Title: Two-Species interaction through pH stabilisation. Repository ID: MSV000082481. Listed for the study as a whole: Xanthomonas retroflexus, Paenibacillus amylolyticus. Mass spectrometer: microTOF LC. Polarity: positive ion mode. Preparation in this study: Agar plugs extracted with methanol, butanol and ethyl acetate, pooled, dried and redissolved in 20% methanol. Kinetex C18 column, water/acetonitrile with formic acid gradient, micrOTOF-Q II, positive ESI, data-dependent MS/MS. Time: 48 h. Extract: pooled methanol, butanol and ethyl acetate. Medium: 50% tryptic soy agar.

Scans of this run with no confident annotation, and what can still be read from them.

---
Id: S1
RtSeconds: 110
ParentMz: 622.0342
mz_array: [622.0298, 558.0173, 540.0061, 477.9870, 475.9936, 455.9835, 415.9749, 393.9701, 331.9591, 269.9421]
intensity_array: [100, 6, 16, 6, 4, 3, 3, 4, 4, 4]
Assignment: Likely inorganic or metal-containing ion. This scan alone may not settle the call.

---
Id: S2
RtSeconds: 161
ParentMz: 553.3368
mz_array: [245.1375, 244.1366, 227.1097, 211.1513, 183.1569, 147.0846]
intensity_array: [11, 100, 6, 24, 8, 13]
annotation: [null, "C15H18NO2+", null, null, null, null]
Assignment: Tentative composition C26H45N6O7+.
Ranked candidates for C26H44N6O7 [M+H]+: CC(C)CC(N)C(=O)N1CCCC1C(=O)NC(C(=O)N1CCCC1C(=O)NC(CCC(N)=O)C(=O)O)C(C)C, p=0.22; not listed, p=0.78

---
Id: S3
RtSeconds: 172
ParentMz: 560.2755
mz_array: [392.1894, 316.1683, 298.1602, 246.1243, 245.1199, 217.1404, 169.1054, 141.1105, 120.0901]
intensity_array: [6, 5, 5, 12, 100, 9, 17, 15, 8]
annotation: ["C24H26NO4+", null, null, null, "C15H17O3+", null, null, null, null]
Assignment: [M+H]+ of C27H37N5O8; a weak lead is CC(N)C(=O)N1CCCC1C(=O)NC(Cc1ccccc1)C(=O)N1CCCC1C(=O)NC(CCC(=O)O)C(=O)O or something close to it. This scan alone may not settle the call.
Ranked candidates for C27H37N5O8 [M+H]+: CC(N)C(=O)N1CCCC1C(=O)NC(Cc1ccccc1)C(=O)N1CCCC1C(=O)NC(CCC(=O)O)C(=O)O, p=0.70; not listed, p=0.30

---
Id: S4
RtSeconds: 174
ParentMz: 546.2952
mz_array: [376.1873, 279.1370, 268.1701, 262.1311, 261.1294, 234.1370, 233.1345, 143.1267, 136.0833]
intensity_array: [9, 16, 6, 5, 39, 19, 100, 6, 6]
annotation: [null, null, null, null, "C19H17O+", null, "C18H17+", null, null]
Assignment: [M+H]+ of C27H39N5O7; a weak lead is CC(N)C(=O)NC(C(=O)N1CCCC1C(=O)NC(Cc1ccc(O)cc1)C(=O)N1CCCC1C(=O)O)C(C)C or something close to it. Class: Polypeptides. This scan alone may not settle the call.
Ranked candidates for C27H39N5O7 [M+H]+: CC(N)C(=O)NC(C(=O)N1CCCC1C(=O)NC(Cc1ccc(O)cc1)C(=O)N1CCCC1C(=O)O)C(C)C, p=0.54; not listed, p=0.46

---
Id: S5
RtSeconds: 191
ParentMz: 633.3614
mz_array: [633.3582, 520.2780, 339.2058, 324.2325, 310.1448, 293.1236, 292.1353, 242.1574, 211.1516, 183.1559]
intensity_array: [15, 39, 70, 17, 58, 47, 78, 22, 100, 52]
annotation: ["C31H49N6O8+ precursor", null, null, null, null, null, "C19H18NO2+", "C16H20NO+", null, null]
Assignment: Likely formula C31H48N6O8 ([M+H]+, ion C31H49N6O8+). This scan alone may not settle the call.

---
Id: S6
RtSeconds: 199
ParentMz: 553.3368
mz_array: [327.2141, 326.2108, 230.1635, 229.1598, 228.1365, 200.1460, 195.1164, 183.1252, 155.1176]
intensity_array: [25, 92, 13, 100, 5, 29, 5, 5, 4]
annotation: [null, null, null, "C16H21O+", "C10H18N3O3+", "C14H18N+", "C15H15+", "C8H15N4O+", null]
Assignment: [M+H]+ of C26H44N6O7; a weak lead is CCC(C)C(NC(=O)C(N)CC(N)=O)C(=O)N1CCCC1C(=O)N1CCCC1C(=O)NC(CC(C)C)C(=O)O or something close to it. Class: Polypeptides. This scan alone may not settle the call.
Ranked candidates for C26H44N6O7 [M+H]+: CCC(C)C(NC(=O)C(N)CC(N)=O)C(=O)N1CCCC1C(=O)N1CCCC1C(=O)NC(CC(C)C)C(=O)O, p=0.29; CCC(C)C(NC(=O)C1CCCN1C(=O)C1CCCN1C(=O)C(NC(=O)C(N)CC(N)=O)C(C)CC)C(=O)O (in silico), p=0.04; not listed, p=0.67

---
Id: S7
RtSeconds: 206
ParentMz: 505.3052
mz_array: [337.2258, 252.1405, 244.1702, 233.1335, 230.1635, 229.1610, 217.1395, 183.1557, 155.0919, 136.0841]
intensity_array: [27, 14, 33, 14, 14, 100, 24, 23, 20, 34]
annotation: [null, "C17H18NO+", "C16H22NO+", "C18H17+", null, "C16H21O+", null, null, "C6H11N4O+", null]
Assignment: [M+H]+ of C26H40N4O6; a weak lead is CCC(C)C(NC(=O)C1CCCN1C(=O)C(NC(=O)C(N)Cc1ccc(O)cc1)C(C)CC)C(=O)O or something close to it. This scan alone may not settle the call.
Ranked candidates for C26H40N4O6 [M+H]+: CCC(C)C(NC(=O)C1CCCN1C(=O)C(NC(=O)C(N)Cc1ccc(O)cc1)C(C)CC)C(=O)O, p=0.31; CCC(C)C(NC(=O)C1CCCN1C(=O)C(CC(C)C)NC(=O)C(N)Cc1ccc(O)cc1)C(=O)O (in silico), p=0.03; not listed, p=0.66

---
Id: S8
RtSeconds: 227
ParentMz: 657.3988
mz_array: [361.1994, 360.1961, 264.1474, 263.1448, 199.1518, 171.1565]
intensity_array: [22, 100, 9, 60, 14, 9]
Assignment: [M+H]+ of C34H52N6O7; probably CC(C)C(N)C(=O)NC(C(=O)NC(C(=O)N1CCCC1C(=O)N1CCCC1C(=O)NC(Cc1ccccc1)C(=O)O)C(C)C)C(C)C or a near isomer.
Ranked candidates for C34H52N6O7 [M+H]+: CC(C)C(N)C(=O)NC(C(=O)NC(C(=O)N1CCCC1C(=O)N1CCCC1C(=O)NC(Cc1ccccc1)C(=O)O)C(C)C)C(C)C, p=0.76; not listed, p=0.24
